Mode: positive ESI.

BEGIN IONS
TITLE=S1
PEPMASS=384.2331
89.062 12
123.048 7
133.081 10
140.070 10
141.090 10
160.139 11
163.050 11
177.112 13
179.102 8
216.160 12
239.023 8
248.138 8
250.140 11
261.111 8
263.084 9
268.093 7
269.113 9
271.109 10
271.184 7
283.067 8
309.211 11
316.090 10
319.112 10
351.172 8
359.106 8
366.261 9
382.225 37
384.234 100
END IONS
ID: Best ion formula, uncertain: C18H35NNaO6+. Another ion of the same compound would help confirm this. It comes off at 3.3 min.

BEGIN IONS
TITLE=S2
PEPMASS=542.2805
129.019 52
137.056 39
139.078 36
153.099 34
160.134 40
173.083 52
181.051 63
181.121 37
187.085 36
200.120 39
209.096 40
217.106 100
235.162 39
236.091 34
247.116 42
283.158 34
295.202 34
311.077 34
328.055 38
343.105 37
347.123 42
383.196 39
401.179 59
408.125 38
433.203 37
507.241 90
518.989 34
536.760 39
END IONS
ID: The ion is C23H44NO13+. This scan alone may not settle the call. It comes off at 3.5 min.

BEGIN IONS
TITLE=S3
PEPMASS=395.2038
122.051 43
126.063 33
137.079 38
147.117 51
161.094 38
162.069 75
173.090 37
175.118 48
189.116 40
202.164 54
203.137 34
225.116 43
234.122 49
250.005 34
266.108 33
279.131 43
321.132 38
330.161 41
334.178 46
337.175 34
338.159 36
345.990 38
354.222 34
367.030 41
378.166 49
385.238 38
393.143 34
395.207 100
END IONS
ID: Best ion formula, uncertain: C19H32NaO7+. Another ion of the same compound would help confirm this. Some main peaks are unassigned, so the spectrum may be mixed. It comes off at 3.2 min.

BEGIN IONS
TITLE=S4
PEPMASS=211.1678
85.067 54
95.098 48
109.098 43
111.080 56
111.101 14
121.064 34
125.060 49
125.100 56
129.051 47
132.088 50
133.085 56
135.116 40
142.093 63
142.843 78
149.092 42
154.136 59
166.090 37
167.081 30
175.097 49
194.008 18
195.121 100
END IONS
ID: Best ion formula, uncertain: C13H23O2+. This scan alone may not settle the call. Some main peaks are unassigned, so the spectrum may be mixed. It comes off at 3.2 min.

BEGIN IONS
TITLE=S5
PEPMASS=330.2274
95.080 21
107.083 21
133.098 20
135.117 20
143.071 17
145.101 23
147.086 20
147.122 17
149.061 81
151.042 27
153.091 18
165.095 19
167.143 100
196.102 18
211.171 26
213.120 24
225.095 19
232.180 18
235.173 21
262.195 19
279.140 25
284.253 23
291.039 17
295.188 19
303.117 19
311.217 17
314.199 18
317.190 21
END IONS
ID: Best ion formula, uncertain: C17H32NO5+. Some main peaks are unassigned, so the spectrum may be mixed. It comes off at 3.5 min.

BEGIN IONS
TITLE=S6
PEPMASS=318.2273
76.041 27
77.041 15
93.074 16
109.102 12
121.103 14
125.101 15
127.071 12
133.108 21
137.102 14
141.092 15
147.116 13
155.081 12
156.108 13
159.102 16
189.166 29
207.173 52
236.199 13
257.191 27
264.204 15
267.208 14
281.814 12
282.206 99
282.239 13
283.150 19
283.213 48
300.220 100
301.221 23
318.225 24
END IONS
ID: Best ion formula, uncertain: C16H32NO5+. This scan alone may not settle the call. It comes off at 3.4 min.

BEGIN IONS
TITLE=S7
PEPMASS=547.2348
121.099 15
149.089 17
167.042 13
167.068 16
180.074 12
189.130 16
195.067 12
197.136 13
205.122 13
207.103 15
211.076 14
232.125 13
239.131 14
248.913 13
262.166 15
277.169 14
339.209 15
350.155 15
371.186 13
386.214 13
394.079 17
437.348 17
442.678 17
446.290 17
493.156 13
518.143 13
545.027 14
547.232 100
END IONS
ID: The ion is C23H40NaO13+. Another ion of the same compound would help confirm this. Some main peaks are unassigned, so the spectrum may be mixed. It comes off at 3.5 min.

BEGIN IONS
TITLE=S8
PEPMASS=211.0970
105.033 41 C7H5O+ benzoyl
106.037 6
133.084 3
149.059 100 C9H9O2+ (*CCOC(=O)c1ccccc1)
150.064 15
195.121 5
END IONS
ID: [M+H]+ of C11H14O4, probably 2-(2-Hydroxyethoxy)ethyl benzoate, O=C(OCCOCCO)c1ccccc1. Class: Benzene and substituted derivatives. This scan alone may not settle the call. Estimated probability 0.76. It comes off at 3.4 min.
Candidates for C11H14O4 [M+H]+, with the chance of each: 2-(2-Hydroxyethoxy)ethyl benzoate, O=C(OCCOCCO)c1ccccc1 0.76 | none of these 0.24

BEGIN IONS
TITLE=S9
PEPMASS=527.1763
102.058 4
181.050 100 C9H9O4+
181.074 6
182.053 11
185.080 22 C9H13O4+
199.061 16 C9H11O5+
325.093 8 C15H17O8+
343.103 15 C15H19O9+
344.107 5
525.309 3
END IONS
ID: [M+H]+ of C24H30O13; a weak lead is COc1cc(C(=O)OCC2OC(Oc3cc(OC)c(OC)c(OC)c3)C(O)C(O)C2O)cc(OC)c1O or something close to it. Class: Tannins. Estimated probability 0.52. It comes off at 3.4 min.
Candidates for C24H30O13 [M+H]+, with the chance of each: COc1cc(C(=O)OCC2OC(Oc3cc(OC)c(OC)c(OC)c3)C(O)C(O)C2O)cc(OC)c1O 0.12 | COc1cc(OC)c(OC2OC(COC(=O)c3cc(OC)c(O)c(OC)c3)C(O)C(O)C2O)c(OC)c1 (in silico) 0.04 | none of these 0.84

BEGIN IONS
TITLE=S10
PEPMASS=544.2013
140.047 5
153.057 12
165.091 4
181.050 100 C9H9O4+
182.052 11
183.055 7
185.082 27 C9H13O4+
186.082 5
199.060 13 C9H11O5+
261.912 3
283.082 3
325.095 7
343.104 23 C15H19O9+
344.101 5
END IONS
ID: [M+NH4]+ of C24H30O13; a weak lead is COc1cc(C(=O)OCC2OC(Oc3cc(OC)c(OC)c(OC)c3)C(O)C(O)C2O)cc(OC)c1O or something close to it. Class: Tannins. Estimated probability 0.52. It comes off at 3.3 min.
Candidates for C24H30O13 [M+NH4]+, with the chance of each: COc1cc(C(=O)OCC2OC(Oc3cc(OC)c(OC)c(OC)c3)C(O)C(O)C2O)cc(OC)c1O 0.38 | none of these 0.62

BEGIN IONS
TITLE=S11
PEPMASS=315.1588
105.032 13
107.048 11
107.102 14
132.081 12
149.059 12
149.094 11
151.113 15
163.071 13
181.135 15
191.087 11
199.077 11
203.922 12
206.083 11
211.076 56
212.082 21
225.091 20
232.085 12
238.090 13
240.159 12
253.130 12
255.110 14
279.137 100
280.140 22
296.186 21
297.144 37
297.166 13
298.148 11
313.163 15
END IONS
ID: The ion is C19H23O4+. Some main peaks are unassigned, so the spectrum may be mixed. It comes off at 3.5 min.

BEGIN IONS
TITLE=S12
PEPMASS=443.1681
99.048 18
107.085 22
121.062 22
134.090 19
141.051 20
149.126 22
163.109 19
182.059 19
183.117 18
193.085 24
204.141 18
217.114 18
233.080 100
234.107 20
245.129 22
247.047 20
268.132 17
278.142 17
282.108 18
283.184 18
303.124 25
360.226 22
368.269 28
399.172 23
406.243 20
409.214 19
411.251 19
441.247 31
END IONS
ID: Best ion formula, uncertain: C22H28NaO8+. It comes off at 3.4 min.

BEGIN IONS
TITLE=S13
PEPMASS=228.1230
97.062 3
105.033 33 C7H5O+ benzoyl
106.038 5
109.102 3
114.988 5
123.039 4
127.110 3
129.112 4
133.070 6
133.100 4 C10H13+ (loss of CH5NO4)
141.090 3
142.076 4
149.060 100 C9H9O2+ (*CCOC(=O)c1ccccc1)
150.063 21
157.033 4
159.064 5 C7H11O4+ (loss of C4H7N)
167.037 4
195.103 4
211.096 55 C11H15O4+ (loss of NH3)
211.133 4
212.102 12
214.984 3
END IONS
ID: [M+NH4]+ of C11H14O4, probably 2-(2-Hydroxyethoxy)ethyl benzoate, O=C(OCCOCCO)c1ccccc1. Class: Benzene and substituted derivatives. Estimated probability 0.72. It comes off at 3.4 min.
Candidates for C11H14O4 [M+NH4]+, with the chance of each: 2-(2-Hydroxyethoxy)ethyl benzoate, O=C(OCCOCCO)c1ccccc1 0.72 | none of these 0.28

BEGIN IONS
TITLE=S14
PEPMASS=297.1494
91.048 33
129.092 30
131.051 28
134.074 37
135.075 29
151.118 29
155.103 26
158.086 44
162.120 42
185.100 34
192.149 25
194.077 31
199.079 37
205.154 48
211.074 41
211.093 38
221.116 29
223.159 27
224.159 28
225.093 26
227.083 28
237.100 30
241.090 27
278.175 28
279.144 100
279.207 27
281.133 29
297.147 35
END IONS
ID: Best ion formula, uncertain: C19H21O3+. Some main peaks are unassigned, so the spectrum may be mixed. It comes off at 3.5 min.

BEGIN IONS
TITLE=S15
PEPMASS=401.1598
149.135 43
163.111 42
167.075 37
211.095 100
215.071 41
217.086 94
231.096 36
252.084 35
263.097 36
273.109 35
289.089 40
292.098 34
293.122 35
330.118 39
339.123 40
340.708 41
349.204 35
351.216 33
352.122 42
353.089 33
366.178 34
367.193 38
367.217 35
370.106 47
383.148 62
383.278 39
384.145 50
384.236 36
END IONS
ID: Best ion formula, uncertain: C22H25O7+. Some main peaks are unassigned, so the spectrum may be mixed. It comes off at 3.2 min.

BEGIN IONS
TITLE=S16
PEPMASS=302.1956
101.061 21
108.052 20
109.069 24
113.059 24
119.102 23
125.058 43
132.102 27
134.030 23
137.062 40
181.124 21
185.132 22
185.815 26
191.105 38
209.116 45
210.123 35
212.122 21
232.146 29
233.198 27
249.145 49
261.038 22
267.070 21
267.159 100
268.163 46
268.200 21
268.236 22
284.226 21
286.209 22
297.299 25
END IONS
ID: Best ion formula, uncertain: C15H28NO5+. Some main peaks are unassigned, so the spectrum may be mixed. It comes off at 3.2 min.

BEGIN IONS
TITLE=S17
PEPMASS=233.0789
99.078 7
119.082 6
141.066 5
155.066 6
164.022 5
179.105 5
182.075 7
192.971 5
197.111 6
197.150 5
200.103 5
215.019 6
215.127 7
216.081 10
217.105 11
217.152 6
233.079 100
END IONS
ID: Best ion formula, uncertain: C11H14NaO4+. Another ion of the same compound would help confirm this. It comes off at 3.4 min.

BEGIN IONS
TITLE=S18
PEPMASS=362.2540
97.103 11
107.086 17 C8H11+
123.120 11
137.060 13 C8H9O2+
139.118 10
145.100 15 C11H13+
147.122 10
149.109 10
149.133 10 C11H17+
151.111 13 C10H15O+
159.114 16
160.089 13
163.076 29 C10H11O2+
164.105 10 C10H14NO+
173.134 14
175.152 12
184.101 10
215.179 11 C16H23+
251.201 46 C16H27O2+
252.202 11
269.206 13
306.206 15
308.223 26 C18H30NO3+ (loss of 3 H2O)
325.155 14
326.233 100 C18H32NO4+ (loss of 2 H2O)
327.237 16
344.241 22 C18H34NO5+ (loss of H2O)
346.218 11
END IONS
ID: Best ion formula, uncertain: C18H36NO6+. Estimated probability 0.78. It comes off at 3.3 min.
Candidates for C18H35NO6 [M+H]+, with the chance of each: Broussonetine F, O=C(CCCCO)CCCCCCCC(O)C1NC(CO)C(O)C1O 0.06 | Broussonetine E, O=C(CCCO)CCCCCCCCC(O)C1NC(CO)C(O)C1O 0.06 | none of these 0.88

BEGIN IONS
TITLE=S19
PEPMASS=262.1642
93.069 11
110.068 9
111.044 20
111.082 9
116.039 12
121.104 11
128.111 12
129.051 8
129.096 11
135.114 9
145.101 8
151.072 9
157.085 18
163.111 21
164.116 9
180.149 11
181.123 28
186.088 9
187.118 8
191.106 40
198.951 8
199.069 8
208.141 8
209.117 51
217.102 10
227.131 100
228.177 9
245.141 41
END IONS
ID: The ion is C12H24NO5+. It comes off at 3.4 min.

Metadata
Organism or sample type: Homo sapiens
Acquired on: maXis
Sample: treatment: personal products resumed; material: skin swab, Face; clinical group: healthy; method: C18 positive ESI, maXis Q-TOF; time: week 8
Study: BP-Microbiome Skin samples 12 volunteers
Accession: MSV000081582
